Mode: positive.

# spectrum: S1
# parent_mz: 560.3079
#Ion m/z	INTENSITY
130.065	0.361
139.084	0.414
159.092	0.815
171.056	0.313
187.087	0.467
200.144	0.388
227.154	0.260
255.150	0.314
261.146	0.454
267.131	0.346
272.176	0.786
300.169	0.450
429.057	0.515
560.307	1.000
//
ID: Ion formula probably C28H42N5O7+. Confidence 0.58. RT = 6.4 min.
Peaks: m/z 130.065 C9H8N+; m/z 159.092 C10H11N2+; m/z 187.087 C11H11N2O+; m/z 200.144 C14H18N+; m/z 227.154 C15H19N2+; m/z 261.146 C14H19N3O2+•; m/z 267.131 C8H19N4O6+; m/z 272.176 C16H22N3O+; m/z 300.169 C14H24N2O5+•; m/z 560.307 C28H42N5O7+ (precursor)

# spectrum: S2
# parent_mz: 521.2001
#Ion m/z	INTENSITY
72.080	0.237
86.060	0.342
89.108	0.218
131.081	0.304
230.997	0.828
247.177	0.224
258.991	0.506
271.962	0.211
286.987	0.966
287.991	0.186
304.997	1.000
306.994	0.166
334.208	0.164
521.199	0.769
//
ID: Low-mass fragments fit 89.108 C4H13N2+, 86.060 C4H8NO+. RT = 6.4 min

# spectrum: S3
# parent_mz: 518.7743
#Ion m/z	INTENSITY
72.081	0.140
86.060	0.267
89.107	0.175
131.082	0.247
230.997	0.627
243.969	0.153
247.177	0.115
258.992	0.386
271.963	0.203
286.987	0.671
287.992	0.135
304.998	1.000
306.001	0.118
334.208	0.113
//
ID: Low-mass fragments fit 89.107 C4H13N2+, 86.060 C4H8NO+, 72.081 C4H10N+. RT = 6.5 min

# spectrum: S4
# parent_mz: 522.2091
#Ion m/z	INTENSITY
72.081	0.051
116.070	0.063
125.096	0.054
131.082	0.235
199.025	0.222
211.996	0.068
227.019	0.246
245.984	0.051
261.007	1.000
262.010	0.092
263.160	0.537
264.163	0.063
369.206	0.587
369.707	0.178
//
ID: Low-mass fragments fit 116.070 C5H10NO2+. RT = 7.2 min

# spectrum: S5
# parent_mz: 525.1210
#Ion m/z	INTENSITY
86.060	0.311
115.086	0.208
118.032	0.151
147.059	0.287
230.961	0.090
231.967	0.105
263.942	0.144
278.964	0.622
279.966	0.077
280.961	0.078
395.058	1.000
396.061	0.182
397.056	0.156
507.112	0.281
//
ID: Mass differences fit H2O to 507.112. Low-mass fragments fit 115.086 C5H11N2O+, 86.060 C4H8NO+. RT = 7.4 min

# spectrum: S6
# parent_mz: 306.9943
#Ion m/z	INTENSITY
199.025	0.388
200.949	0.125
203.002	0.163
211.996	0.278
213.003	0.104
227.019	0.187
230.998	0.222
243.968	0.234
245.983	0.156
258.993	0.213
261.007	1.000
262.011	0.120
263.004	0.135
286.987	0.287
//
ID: Mass differences fit HF to 286.987, CO2 to 263.004. RT = 7.8 min

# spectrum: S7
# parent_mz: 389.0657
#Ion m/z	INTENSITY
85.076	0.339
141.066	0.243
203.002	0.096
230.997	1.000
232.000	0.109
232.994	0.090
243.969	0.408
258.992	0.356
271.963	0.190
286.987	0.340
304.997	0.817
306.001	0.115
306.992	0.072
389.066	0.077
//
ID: Low-mass fragments fit 141.066 C6H9N2O2+, 85.076 C4H9N2+. RT = 8.2 min

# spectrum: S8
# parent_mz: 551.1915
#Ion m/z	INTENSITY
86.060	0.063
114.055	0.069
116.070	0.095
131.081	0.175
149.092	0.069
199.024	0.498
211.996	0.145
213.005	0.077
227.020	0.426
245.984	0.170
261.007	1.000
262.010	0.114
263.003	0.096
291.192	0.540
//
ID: Low-mass fragments fit 149.092 C5H13N2O3+, 116.070 C5H10NO2+, 114.055 C5H8NO2+, 86.060 C4H8NO+. RT = 8.4 min

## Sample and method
Organism: Burkholderia cenocepacia
Acquired on: impact II
Sample metadata: method: positive mode, impact II; strain: K56-2; genotype: hmgA mutant (pyomelanin-producing); medium: M9 minimal medium
Study: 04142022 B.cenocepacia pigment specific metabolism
